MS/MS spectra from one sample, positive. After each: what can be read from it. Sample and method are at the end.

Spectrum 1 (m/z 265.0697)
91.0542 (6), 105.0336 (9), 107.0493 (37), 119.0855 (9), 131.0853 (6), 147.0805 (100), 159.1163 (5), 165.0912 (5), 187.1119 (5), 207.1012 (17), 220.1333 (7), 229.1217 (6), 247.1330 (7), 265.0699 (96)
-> Ion formula C12H10N4NaO2+; adduct and structure open. This ion alone may not settle the call. Eluted at 2.7 min.

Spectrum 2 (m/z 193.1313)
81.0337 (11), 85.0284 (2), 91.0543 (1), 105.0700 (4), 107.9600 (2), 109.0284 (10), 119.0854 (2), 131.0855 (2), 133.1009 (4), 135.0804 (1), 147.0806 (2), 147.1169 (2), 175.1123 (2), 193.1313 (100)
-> Ion formula probably C9H18N2NaO+. This ion alone may not settle the call. Eluted at 2.8 min.

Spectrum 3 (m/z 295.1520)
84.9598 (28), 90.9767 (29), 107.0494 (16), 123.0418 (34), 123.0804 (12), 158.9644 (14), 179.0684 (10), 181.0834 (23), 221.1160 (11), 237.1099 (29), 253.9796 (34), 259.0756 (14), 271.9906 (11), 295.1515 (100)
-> Ion formula probably C14H24NaO5+. (p = 0.57). Eluted at 2.9 min.
Peak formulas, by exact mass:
107.0494 C7H7O+
123.0418 C5H8NaO2+
123.0804 C8H11O+
179.0684 C8H12NaO3+
181.0834 C8H14NaO3+
221.1160 C11H18NaO3+ (C3H6O2 lost)
237.1099 C11H18NaO4+ (C3H6O lost)
295.1515 precursor

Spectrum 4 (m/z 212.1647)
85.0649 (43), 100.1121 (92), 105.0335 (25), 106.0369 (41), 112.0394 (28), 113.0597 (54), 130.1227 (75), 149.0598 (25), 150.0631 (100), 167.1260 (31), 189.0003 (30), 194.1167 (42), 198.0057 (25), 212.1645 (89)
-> C12H22NO2+; most likely C12H21NO2 as [M+H]+. No structure assigned. (p = 0.85). Eluted at 2.9 min.
Peak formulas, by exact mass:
85.0649 C5H9O+
100.1121 C6H14N+
105.0335 C7H5O+
112.0394 C5H6NO2+
113.0597 C6H9O2+ (C6H13N lost)
130.1227 C7H16NO+ (C5H6O lost)
212.1645 precursor

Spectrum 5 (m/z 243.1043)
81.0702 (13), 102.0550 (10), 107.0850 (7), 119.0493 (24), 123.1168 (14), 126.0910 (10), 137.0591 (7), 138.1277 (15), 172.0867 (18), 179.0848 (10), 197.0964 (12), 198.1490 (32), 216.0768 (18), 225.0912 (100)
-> By mass alone: 123.1168 C9H15+, 107.0850 C8H11+, 81.0702 C6H9+. No formula scored well. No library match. Eluted at 2.9 min.

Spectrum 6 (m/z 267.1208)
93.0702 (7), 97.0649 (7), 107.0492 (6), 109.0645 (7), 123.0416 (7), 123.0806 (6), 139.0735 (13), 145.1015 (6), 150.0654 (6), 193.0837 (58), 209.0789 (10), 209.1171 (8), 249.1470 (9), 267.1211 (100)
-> Ion formula probably C12H20NaO5+. (p = 0.54). Eluted at 2.7 min.
Peak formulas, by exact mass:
93.0702 C7H9+
97.0649 C6H9O+
107.0492 C7H7O+
109.0645 C7H9O+
123.0416 C5H8NaO2+
123.0806 C8H11O+
139.0735 C6H12NaO2+
145.1015 C11H13+
193.0837 C9H14NaO3+ (C3H6O2 lost)
209.0789 C9H14NaO4+ (C3H6O lost)
209.1171 C12H17O3+ (H3NaO2 lost)
267.1211 precursor

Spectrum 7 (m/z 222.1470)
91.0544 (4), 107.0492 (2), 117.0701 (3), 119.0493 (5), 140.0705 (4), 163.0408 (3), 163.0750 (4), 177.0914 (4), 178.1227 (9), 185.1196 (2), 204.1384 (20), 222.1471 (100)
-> By mass alone: 91.0544 C7H7+. Possible markers: 91.0544 (benzyl or tropylium). No formula scored well. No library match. Eluted at 2.8 min.

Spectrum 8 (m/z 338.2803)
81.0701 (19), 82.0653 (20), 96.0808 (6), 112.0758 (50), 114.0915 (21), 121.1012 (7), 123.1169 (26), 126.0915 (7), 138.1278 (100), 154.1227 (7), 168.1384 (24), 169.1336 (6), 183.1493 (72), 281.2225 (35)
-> C19H36N3O2+; most likely C19H35N3O2 as [M+H]+. No structure assigned. (p = 0.85). Eluted at 2.8 min.
Peak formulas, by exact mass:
81.0701 C6H9+
82.0653 C5H8N+
96.0808 C6H10N+
112.0758 C6H10NO+
114.0915 C6H12NO+
121.1012 C9H13+
123.1169 C9H15+
126.0915 C7H12NO+
138.1278 C9H16N+
154.1227 C9H16NO+
168.1384 C10H18NO+
169.1336 C9H17N2O+
183.1493 C10H19N2O+
281.2225 C16H29N2O2+ (C3H7N lost)

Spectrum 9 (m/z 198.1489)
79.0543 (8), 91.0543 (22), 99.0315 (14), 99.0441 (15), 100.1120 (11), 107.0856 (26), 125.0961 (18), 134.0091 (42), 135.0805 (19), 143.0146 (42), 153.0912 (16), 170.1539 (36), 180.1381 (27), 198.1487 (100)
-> Ion formula C11H20NO2+; adduct and structure open. (p = 0.98). Eluted at 2.8 min.
Peak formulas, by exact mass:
79.0543 C6H7+
91.0543 C7H7+
99.0441 C5H7O2+ (C6H13N lost)
100.1120 C6H14N+ (C5H6O2 lost)
107.0856 C8H11+ (C3H9NO2 lost)
125.0961 C8H13O+ (C3H7NO lost)
135.0805 C9H11O+ (C2H9NO lost)
153.0912 C9H13O2+ (C2H7N lost)
170.1539 C10H20NO+ (CO lost)
180.1381 C11H18NO+ (H2O lost)
198.1487 precursor

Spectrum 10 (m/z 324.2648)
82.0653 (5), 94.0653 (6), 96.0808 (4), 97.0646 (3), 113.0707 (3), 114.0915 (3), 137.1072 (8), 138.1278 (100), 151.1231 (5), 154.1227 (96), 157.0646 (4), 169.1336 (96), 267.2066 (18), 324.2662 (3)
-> Ion formula probably C18H34N3O2+. (p = 0.62). Eluted at 2.9 min.
Peak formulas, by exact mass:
82.0653 C5H8N+
94.0653 C6H8N+
96.0808 C6H10N+
137.1072 C8H13N2+
138.1278 C9H16N+
151.1231 C9H15N2+
154.1227 C9H16NO+
169.1336 C9H17N2O+
267.2066 C15H27N2O2+ (C3H7N lost)
324.2662 precursor

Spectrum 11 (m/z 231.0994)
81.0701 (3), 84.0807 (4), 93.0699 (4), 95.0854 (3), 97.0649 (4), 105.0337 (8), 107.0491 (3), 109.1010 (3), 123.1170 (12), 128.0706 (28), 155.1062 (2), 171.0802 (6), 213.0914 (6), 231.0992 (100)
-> By mass alone: 123.1170 C9H15+, 109.1010 C8H13+, 97.0649 C6H9O+, 95.0854 C7H11+, 93.0699 C7H9+, 84.0807 C5H10N+, 81.0701 C6H9+. No formula scored well. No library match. Eluted at 2.9 min.

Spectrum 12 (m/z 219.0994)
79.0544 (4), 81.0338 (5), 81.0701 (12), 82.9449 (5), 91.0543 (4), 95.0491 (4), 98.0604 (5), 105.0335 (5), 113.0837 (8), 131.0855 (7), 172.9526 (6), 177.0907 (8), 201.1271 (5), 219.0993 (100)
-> [M+Na]+ of C11H16O3; best candidate, uncertain: Loliolide, CC1(C)CC(O)CC2(C)OC(=O)C=C12. This ion alone may not settle the call. (p = 0.69). Eluted at 2.7 min.
Peak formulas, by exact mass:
79.0544 C6H7+
81.0338 C5H5O+
81.0701 C6H9+
91.0543 C7H7+
95.0491 C6H7O+
105.0335 C7H5O+
131.0855 C10H11+ (CH5NaO3 lost)
177.0907 C11H13O2+ (H3NaO lost)
219.0993 precursor

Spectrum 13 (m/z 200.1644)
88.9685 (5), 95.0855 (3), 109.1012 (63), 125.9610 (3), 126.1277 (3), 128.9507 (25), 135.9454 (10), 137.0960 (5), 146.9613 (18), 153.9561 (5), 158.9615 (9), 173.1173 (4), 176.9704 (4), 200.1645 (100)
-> Ion formula probably C11H22NO2+. This spectrum alone may not be enough to confirm it. (p = 0.72). Eluted at 2.8 min.
Peak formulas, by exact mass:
95.0855 C7H11+
109.1012 C8H13+ (C3H9NO2 lost)
126.1277 C8H16N+ (C3H6O2 lost)
137.0960 C9H13O+ (C2H9NO lost)
200.1645 precursor

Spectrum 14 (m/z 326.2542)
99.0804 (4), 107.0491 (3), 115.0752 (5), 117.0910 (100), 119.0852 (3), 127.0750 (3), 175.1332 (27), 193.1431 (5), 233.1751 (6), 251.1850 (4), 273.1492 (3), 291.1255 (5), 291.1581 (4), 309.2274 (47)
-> Tentatively PPG (5), CC(O)COC(C)COC(C)COC(C)COC(C)CO or a related isomer (C15H32O6, [M+NH4]+). (p = 0.56). Eluted at 2.8 min.
Possible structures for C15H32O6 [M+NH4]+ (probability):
PPG (5), CC(O)COC(C)COC(C)COC(C)COC(C)CO (33%)
OCCCOCCCOCCCOCCCOCCCO (22%)
CC(O)COCC(C)OCC(C)OCC(C)OCC(C)O (in silico) (6%)
CC(O)COC(C)COCC(C)OCC(C)OCC(C)O (4%)
CC(O)COCC(C)OC(C)COCC(C)OC(C)CO (3%)
none of these (32%)
Peak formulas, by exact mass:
99.0804 C6H11O+
115.0752 C6H11O2+
117.0910 C6H13O2+
175.1332 C9H19O3+
193.1431 C9H21O4+
233.1751 C12H25O4+ (C3H11NO2 lost)
309.2274 C15H33O6+ (NH3 lost)

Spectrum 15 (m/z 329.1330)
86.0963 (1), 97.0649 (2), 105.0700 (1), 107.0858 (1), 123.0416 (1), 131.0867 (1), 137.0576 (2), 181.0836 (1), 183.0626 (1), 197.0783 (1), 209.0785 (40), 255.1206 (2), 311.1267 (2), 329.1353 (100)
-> Ion formula probably C17H22NaO5+. (p = 0.75). Eluted at 2.9 min.
Peak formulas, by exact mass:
97.0649 C6H9O+
137.0576 C6H10NaO2+
209.0785 C9H14NaO4+
311.1267 C17H20NaO4+ (H2O lost)
329.1353 precursor

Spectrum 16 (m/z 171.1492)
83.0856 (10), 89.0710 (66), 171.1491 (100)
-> C9H19N2O+; most likely C9H18N2O as [M+H]+. No structure assigned. (p = 0.93). Eluted at 2.8 min.
Possible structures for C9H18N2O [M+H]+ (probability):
2-amino-N-cyclohexylpropanamide, CC(N)C(=O)NC1CCCCC1 (8%)
2-(methylamino)-N-(1-methylcyclopentyl)acetamide, CNCC(=O)NC1(C)CCCC1 (4%)
1-Cyclohexyl-3-ethylurea, CCNC(=O)NC1CCCCC1 (4%)
none of these (84%)
Peak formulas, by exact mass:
83.0856 C6H11+ (C3H8N2O lost)
89.0710 C3H9N2O+ (C6H10 lost)
171.1491 precursor

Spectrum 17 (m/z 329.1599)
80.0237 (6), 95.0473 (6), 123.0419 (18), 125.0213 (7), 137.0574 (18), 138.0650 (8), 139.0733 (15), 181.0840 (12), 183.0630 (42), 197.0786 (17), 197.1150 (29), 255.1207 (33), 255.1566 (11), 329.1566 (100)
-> By mass alone: 80.0237 C3H2N3+. No formula scored well. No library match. Eluted at 2.7 min.

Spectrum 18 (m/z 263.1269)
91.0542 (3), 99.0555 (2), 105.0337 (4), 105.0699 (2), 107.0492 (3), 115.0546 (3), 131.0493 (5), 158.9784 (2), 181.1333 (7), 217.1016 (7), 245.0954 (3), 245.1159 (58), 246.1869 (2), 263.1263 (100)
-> Ion formula probably C15H19O4+. Eluted at 2.9 min.

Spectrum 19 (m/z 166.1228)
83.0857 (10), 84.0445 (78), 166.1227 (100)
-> Ion formula C10H16NO+; adduct and structure open. (p = 0.98). Eluted at 2.9 min.
Peak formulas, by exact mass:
83.0857 C6H11+ (C4H5NO lost)
84.0445 C4H6NO+ (C6H10 lost)
166.1227 precursor

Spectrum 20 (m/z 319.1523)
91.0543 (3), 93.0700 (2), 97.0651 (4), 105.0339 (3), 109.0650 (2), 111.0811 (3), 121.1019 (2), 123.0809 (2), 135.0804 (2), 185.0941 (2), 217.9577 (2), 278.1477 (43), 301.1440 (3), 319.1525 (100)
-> Ion formula probably C16H24NaO5+. This scan alone may not settle the call. (p = 0.77). Eluted at 3.0 min.
Peak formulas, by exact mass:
91.0543 C7H7+
93.0700 C7H9+
97.0651 C6H9O+
105.0339 C7H5O+
109.0650 C7H9O+
111.0811 C7H11O+
121.1019 C9H13+
123.0809 C8H11O+
135.0804 C9H11O+
185.0941 C11H14NaO+
319.1525 precursor

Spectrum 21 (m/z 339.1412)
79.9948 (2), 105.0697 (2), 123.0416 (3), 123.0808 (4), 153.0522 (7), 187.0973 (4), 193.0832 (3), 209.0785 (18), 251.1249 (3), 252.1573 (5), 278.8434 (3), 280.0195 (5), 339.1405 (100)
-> Ion formula probably C15H24NaO7+. (p = 0.51). Eluted at 2.7 min.
Peak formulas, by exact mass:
105.0697 C8H9+
123.0416 C5H8NaO2+
123.0808 C8H11O+
153.0522 C6H10NaO3+
187.0973 C9H15O4+
193.0832 C9H14NaO3+
209.0785 C9H14NaO4+
251.1249 C12H20NaO4+ (C3H4O3 lost)
339.1405 precursor

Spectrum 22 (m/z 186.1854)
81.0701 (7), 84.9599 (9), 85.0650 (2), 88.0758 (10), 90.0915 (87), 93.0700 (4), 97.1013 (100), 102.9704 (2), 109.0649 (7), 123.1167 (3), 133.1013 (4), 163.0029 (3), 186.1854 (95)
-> C11H24NO+; most likely C11H23NO as [M+H]+. No structure assigned. (p = 0.80). Eluted at 2.8 min.
Peak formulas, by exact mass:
81.0701 C6H9+
88.0758 C4H10NO+ (C7H14 lost)
90.0915 C4H12NO+ (C7H12 lost)
97.1013 C7H13+ (C4H11NO lost)
186.1854 precursor

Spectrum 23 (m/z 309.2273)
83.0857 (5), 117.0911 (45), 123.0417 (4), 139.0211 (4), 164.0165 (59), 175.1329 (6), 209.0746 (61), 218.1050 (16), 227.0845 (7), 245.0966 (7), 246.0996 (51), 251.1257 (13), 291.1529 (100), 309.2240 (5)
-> Ion formula C15H33O6+; adduct and structure open. This scan alone may not settle the call. Much of the strong signal is not assigned to this ion. Eluted at 2.8 min.

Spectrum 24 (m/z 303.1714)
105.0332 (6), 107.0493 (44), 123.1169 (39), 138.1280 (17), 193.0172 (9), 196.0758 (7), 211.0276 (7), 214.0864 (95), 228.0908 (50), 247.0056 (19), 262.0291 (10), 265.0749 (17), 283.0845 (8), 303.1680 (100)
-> By mass alone: 138.1280 C9H16N+, 123.1169 C9H15+, 107.0493 C7H7O+. No formula scored well. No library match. Eluted at 2.9 min.

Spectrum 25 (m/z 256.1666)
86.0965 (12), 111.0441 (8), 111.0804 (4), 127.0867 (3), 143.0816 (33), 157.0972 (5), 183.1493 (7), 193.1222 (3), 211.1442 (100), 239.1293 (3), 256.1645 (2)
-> C12H22N3O3+; most likely C12H21N3O3 as [M+H]+. No structure assigned. (p = 0.87). Eluted at 3.0 min.
Peak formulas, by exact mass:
86.0965 C5H12N+
111.0441 C6H7O2+
143.0816 C6H11N2O2+
157.0972 C7H13N2O2+ (C5H9NO lost)
183.1493 C10H19N2O+ (C2H3NO2 lost)
211.1442 C11H19N2O2+ (CH3NO lost)
256.1645 precursor

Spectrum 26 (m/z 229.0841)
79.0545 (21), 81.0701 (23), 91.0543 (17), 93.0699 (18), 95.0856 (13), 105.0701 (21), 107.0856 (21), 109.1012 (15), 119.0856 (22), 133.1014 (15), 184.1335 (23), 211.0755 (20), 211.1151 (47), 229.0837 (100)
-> C12H14NaO3+; most likely C12H14O3 as [M+Na]+. No structure assigned. This ion alone may not settle the call. (p = 0.80). Eluted at 2.8 min.
Peak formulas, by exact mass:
79.0545 C6H7+
81.0701 C6H9+
91.0543 C7H7+
93.0699 C7H9+
95.0856 C7H11+
105.0701 C8H9+
107.0856 C8H11+
109.1012 C8H13+
119.0856 C9H11+
133.1014 C10H13+ (C2HNaO3 lost)
229.0837 precursor

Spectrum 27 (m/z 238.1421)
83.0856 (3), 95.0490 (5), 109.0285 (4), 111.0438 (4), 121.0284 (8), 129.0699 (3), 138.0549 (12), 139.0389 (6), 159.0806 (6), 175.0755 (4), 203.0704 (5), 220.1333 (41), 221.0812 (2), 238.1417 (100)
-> Ion formula C11H21NNaO3+; adduct and structure open. This ion alone may not settle the call. Eluted at 2.8 min.

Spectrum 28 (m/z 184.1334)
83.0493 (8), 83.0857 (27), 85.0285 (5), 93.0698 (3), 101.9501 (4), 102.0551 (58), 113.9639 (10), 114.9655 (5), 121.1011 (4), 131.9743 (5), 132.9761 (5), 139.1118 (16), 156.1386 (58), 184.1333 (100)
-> C10H18NO2+; most likely C10H17NO2 as [M+H]+. No structure assigned. (p = 0.86). Eluted at 2.8 min.
Peak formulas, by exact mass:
83.0493 C5H7O+
83.0857 C6H11+
85.0285 C4H5O2+ (C6H13N lost)
93.0698 C7H9+ (C3H9NO2 lost)
102.0551 C4H8NO2+ (C6H10 lost)
121.1011 C9H13+ (CH5NO2 lost)
139.1118 C9H15O+ (CH3NO lost)
156.1386 C9H18NO+ (CO lost)
184.1333 precursor

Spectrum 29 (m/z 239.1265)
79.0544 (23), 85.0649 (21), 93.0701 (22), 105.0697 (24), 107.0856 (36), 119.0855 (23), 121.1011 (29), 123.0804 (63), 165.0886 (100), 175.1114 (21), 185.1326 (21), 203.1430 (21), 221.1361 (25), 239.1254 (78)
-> Neutral losses: CH2O2 + H2O to 175.1114. By mass alone: 121.1011 C9H13+, 119.0855 C9H11+, 107.0856 C8H11+, 105.0697 C8H9+, 93.0701 C7H9+, 79.0544 C6H7+. No formula scored well. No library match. Eluted at 2.8 min.

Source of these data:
Organism or sample type: Marinobacter
Instrument: Q Exactive
Preparation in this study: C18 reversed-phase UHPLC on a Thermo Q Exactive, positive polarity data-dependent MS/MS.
Data set: Bacterial inhibitory zone exp 20190118
Tags: bacteria
